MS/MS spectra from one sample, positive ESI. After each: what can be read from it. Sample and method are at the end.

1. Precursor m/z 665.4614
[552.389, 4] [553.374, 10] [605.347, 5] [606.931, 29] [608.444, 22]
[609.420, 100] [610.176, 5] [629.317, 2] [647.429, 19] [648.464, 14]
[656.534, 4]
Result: Ion formula probably C42H64O4P+. What was isolated is the M+2 isotope of that ion. RT 4710 s.

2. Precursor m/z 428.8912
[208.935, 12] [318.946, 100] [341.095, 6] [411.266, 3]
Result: Ion formula C9H16Cl6O4P+; adduct and structure open. This scan alone may not settle the call. Some main peaks are unassigned, so the spectrum may be mixed. RT 4530 s.

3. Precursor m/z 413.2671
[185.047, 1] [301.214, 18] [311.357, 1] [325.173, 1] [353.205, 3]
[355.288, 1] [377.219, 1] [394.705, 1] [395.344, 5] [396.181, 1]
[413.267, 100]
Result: Ion formula probably C24H38NaO4+. RT 4718 s.
Peak assignments: m/z 413.267 C24H38NaO4+ precursor; m/z 301.214 C18H30NaO2+ loss of C6H8O2

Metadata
Organism: Homo sapiens
Mass spectrometer: LTQ Orbitrap Velos
Time: 0 h
Extract: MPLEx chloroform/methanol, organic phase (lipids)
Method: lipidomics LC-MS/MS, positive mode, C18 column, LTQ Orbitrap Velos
Strain: Calu-3
Treatment: pandemic H1N1 influenza virus (Cal04)
Material: cultured lung cells, lipid extract
Title: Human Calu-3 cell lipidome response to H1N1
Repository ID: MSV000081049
